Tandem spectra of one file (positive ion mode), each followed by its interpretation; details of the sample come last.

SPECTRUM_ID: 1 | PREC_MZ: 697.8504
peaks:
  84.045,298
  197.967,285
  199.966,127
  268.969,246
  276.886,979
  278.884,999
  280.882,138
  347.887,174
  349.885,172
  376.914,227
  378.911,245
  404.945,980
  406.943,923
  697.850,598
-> Likely inorganic or metal-containing ion. (p = 0.80). It comes off at 460 s.

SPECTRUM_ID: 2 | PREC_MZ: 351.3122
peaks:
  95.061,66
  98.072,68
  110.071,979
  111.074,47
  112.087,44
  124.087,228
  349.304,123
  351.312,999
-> Tentative composition C20H39N4O+. (p = 0.70). It comes off at 534 s.

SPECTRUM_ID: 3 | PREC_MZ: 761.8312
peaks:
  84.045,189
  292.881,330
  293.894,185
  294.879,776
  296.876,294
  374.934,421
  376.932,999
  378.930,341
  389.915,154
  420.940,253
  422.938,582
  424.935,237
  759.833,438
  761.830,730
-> By mass alone: 84.045 C4H6NO+. Commonly read as 84.045 (glutamate or glutamine fragment), though other structures fit. No confident formula. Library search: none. It comes off at 464 s.

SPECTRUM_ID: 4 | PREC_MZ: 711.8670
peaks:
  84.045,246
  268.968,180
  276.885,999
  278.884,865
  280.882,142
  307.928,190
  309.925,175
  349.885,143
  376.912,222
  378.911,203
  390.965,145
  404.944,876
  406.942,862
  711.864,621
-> By mass alone: 84.045 C4H6NO+. Commonly read as 84.045 (glutamate or glutamine fragment), though other structures fit. No confident formula. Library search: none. It comes off at 467 s.

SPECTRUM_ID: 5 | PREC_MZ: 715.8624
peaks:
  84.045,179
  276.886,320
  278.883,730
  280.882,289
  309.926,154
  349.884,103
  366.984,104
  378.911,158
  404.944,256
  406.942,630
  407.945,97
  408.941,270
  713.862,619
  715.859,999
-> By mass alone: 84.045 C4H6NO+. Commonly read as 84.045 (glutamate or glutamine fragment), though other structures fit. No confident formula. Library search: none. It comes off at 466 s.

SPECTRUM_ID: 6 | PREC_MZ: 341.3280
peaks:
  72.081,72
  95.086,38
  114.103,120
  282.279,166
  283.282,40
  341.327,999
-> C19H41N4O+; most likely C19H40N4O as [M+H]+. No structure assigned. (p = 0.99). It comes off at 524 s.
Ranked candidates for C19H40N4O [M+H]+: N-[4-(diaminomethylideneamino)butyl]tetradecanamide, CCCCCCCCCCCCCC(=O)NCCCCN=C(N)N: 0.22 | none of these: 0.78

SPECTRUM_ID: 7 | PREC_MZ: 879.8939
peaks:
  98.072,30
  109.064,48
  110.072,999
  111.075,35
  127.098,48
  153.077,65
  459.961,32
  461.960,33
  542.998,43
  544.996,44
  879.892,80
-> By mass alone: 153.077 C6H9N4O+, 110.072 C5H8N3+. Commonly read as 110.072 (histidine immonium), though other structures fit. No confident formula. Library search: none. It comes off at 450 s.

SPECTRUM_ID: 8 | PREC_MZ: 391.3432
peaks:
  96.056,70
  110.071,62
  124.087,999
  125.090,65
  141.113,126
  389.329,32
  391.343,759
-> Tentative composition C23H43N4O+. (p = 0.65). It comes off at 577 s.
Ranked candidates for C23H42N4O [M+H]+: CCCCCCC=CCCCCCCCCC(=O)NCCCc1cnc(N)[nH]1 (in silico): 0.14 | none of these: 0.86

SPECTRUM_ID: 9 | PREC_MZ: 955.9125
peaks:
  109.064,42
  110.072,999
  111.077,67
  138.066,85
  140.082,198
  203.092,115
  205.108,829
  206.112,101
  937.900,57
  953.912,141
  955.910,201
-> By mass alone: 140.082 C6H10N3O+, 138.066 C6H8N3O+, 110.072 C5H8N3+. Commonly read as 110.072 (histidine immonium), though other structures fit. No confident formula. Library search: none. It comes off at 471 s.

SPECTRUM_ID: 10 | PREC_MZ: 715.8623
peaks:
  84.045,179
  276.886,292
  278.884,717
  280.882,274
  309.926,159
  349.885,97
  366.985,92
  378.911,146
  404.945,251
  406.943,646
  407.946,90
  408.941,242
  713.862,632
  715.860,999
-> By mass alone: 84.045 C4H6NO+. Commonly read as 84.045 (glutamate or glutamine fragment), though other structures fit. No confident formula. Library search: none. It comes off at 468 s.

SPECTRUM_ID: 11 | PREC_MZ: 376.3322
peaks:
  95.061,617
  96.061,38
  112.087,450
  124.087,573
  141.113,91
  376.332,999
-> Main product ions: 124.087 C6H10N3+, 112.087 C5H10N3+, 95.061 C5H7N2+. Tentatively the lipid FA 18:1 amide of histamine (C23H41N3O, [M+H]+). (p = 0.65). It comes off at 597 s.

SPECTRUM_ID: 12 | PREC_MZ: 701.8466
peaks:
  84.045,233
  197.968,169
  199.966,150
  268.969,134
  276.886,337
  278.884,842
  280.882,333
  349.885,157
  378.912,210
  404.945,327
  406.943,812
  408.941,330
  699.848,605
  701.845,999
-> By mass alone: 84.045 C4H6NO+. Commonly read as 84.045 (glutamate or glutamine fragment), though other structures fit. No confident formula. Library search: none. It comes off at 461 s.

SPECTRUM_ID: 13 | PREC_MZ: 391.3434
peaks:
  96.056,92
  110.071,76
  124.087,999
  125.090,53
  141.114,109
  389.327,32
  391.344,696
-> Assigned ions: 141.114 C6H13N4+, 124.087 C6H10N3+, 110.071 C5H8N3+, 96.056 C4H6N3+. Tentative composition C23H43N4O+. (p = 0.65). It comes off at 575 s.
Ranked candidates for C23H42N4O [M+H]+: CCCCCCC=CCCCCCCCCC(=O)NCCCc1cnc(N)[nH]1 (in silico): 0.14 | none of these: 0.86

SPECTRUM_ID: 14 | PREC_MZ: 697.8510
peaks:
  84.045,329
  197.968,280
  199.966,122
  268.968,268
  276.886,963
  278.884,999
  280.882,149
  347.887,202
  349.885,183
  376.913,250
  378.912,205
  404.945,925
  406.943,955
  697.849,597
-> Likely inorganic or metal-containing ion. (p = 0.80). It comes off at 463 s.

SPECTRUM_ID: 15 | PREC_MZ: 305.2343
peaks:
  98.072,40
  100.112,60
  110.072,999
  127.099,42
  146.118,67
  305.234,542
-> By mass alone: 110.072 C5H8N3+, 100.112 C6H14N+. Commonly read as 110.072 (histidine immonium), though other structures fit. Ranked ion formulas (unconfirmed): C17H29N4O+ (86% of fragment height). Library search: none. It comes off at 459 s.

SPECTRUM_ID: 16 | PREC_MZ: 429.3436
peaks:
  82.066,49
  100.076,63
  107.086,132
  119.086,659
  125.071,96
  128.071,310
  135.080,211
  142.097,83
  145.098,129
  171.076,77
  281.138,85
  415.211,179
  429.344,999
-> Main product ions: 135.080 C9H11O+, 128.071 C6H10NO2+, 119.086 C9H11+, 107.086 C8H11+. C22H45N4O4+; most likely C22H44N4O4 as [M+H]+. No structure assigned. Likely class: Carboxylic acids and derivatives. (p = 0.89). It comes off at 514 s.

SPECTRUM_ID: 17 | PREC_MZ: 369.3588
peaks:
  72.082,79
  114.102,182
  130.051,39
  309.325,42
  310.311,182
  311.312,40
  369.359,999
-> Peaks explained: 310.311 C20H40NO+, 114.102 C5H12N3+, 72.082 C4H10N+. Tentatively N-[4-(diaminomethylideneamino)butyl]hexadecanamide, CCCCCCCCCCCCCCCC(=O)NCCCCN=C(N)N or a related isomer (C21H44N4O, [M+H]+). (p = 0.64). It comes off at 599 s.
Ranked candidates for C21H44N4O [M+H]+: N-[4-(diaminomethylideneamino)butyl]hexadecanamide, CCCCCCCCCCCCCCCC(=O)NCCCCN=C(N)N: 0.47 | none of these: 0.53

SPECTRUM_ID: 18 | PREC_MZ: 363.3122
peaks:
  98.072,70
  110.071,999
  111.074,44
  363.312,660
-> Fragments: 110.071 C5H8N3+, 98.072 C4H8N3+. Tentative composition C21H39N4O+. (p = 0.55). It comes off at 532 s.
Ranked candidates for C21H38N4O [M+H]+: CCCCCCC=CCCCCCCCC(=O)NCCc1cnc(N)[nH]1 (in silico): 0.12 | none of these: 0.88

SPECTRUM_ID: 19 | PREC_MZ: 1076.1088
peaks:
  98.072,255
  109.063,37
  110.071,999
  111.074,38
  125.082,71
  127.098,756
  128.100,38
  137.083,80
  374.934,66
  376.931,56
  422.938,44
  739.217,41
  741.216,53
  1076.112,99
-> By mass alone: 127.098 C5H11N4+, 110.071 C5H8N3+, 98.072 C4H8N3+. Commonly read as 110.071 (histidine immonium), though other structures fit. No confident formula. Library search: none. It comes off at 703 s.

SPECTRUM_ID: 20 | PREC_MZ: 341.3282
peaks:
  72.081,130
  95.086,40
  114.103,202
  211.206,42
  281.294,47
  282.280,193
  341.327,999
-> Fragments: 282.280 C18H36NO+, 114.103 C5H12N3+. C19H41N4O+; most likely C19H40N4O as [M+H]+. No structure assigned. (p = 0.98). It comes off at 520 s.
Ranked candidates for C19H40N4O [M+H]+: N-[4-(diaminomethylideneamino)butyl]tetradecanamide, CCCCCCCCCCCCCC(=O)NCCCCN=C(N)N: 0.22 | none of these: 0.78

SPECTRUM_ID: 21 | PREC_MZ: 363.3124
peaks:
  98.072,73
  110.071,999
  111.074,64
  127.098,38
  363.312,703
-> Assigned ions: 110.071 C5H8N3+, 98.072 C4H8N3+. Tentative composition C21H39N4O+. (p = 0.55). It comes off at 530 s.
Ranked candidates for C21H38N4O [M+H]+: CCCCCCC=CCCCCCCCC(=O)NCCc1cnc(N)[nH]1 (in silico): 0.12 | none of these: 0.88

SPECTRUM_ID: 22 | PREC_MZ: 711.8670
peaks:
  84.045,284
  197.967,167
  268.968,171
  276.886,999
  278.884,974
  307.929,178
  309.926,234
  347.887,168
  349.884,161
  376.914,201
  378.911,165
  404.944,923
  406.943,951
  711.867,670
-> By mass alone: 84.045 C4H6NO+. Commonly read as 84.045 (glutamate or glutamine fragment), though other structures fit. No confident formula. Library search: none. It comes off at 468 s.

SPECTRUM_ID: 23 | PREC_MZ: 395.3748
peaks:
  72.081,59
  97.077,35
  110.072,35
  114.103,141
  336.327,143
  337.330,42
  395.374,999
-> Ranked ion formulas (unconfirmed): C23H47N4O+ (87% of fragment height). The first would be C23H46N4O as [M+H]+. If C23H47N4O+: fragment formulas: 336.327 C22H42NO+, 114.103 C5H12N3+. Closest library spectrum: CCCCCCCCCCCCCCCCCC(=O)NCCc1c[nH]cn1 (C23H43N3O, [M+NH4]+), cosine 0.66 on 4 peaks; too weak to name it. It comes off at 632 s.

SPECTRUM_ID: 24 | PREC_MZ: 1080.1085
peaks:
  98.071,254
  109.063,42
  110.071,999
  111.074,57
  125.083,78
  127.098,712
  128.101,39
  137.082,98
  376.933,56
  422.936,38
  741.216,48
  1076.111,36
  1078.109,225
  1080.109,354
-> By mass alone: 127.098 C5H11N4+, 110.071 C5H8N3+, 98.071 C4H8N3+. Commonly read as 110.071 (histidine immonium), though other structures fit. No confident formula. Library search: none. It comes off at 697 s.

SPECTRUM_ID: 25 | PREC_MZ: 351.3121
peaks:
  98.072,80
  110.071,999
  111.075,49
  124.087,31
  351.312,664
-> Tentative composition C20H39N4O+. (p = 0.70). It comes off at 536 s.

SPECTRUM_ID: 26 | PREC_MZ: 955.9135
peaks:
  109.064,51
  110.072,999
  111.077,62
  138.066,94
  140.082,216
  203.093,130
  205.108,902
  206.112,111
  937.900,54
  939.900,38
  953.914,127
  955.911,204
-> By mass alone: 140.082 C6H10N3O+, 138.066 C6H8N3O+, 110.072 C5H8N3+. Commonly read as 110.072 (histidine immonium), though other structures fit. No confident formula. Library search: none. It comes off at 470 s.

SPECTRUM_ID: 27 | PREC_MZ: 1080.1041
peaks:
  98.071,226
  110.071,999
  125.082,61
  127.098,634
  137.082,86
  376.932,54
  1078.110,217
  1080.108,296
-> By mass alone: 127.098 C5H11N4+, 110.071 C5H8N3+, 98.071 C4H8N3+. Commonly read as 110.071 (histidine immonium), though other structures fit. No confident formula. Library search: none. It comes off at 695 s.

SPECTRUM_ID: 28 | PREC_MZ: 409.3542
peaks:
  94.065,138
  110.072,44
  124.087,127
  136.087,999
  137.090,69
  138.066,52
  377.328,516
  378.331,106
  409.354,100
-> Precursor loses CH4O to 377.328. Tentative composition C23H45N4O2+. (p = 0.53). It comes off at 560 s.

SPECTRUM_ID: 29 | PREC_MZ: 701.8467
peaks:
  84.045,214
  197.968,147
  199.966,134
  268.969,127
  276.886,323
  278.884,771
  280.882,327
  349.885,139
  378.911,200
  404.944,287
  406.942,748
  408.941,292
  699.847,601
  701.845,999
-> By mass alone: 84.045 C4H6NO+. Commonly read as 84.045 (glutamate or glutamine fragment), though other structures fit. No confident formula. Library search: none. It comes off at 459 s.

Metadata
Species: Suberea (sponge)
Setting: Solomon Islands
Method: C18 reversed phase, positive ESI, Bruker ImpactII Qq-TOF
Extract: dichloromethane-methanol (1:1)
Material: frozen sponge tissue
Title: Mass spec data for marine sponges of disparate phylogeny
Tags: Marine sponge, Natural products
MassIVE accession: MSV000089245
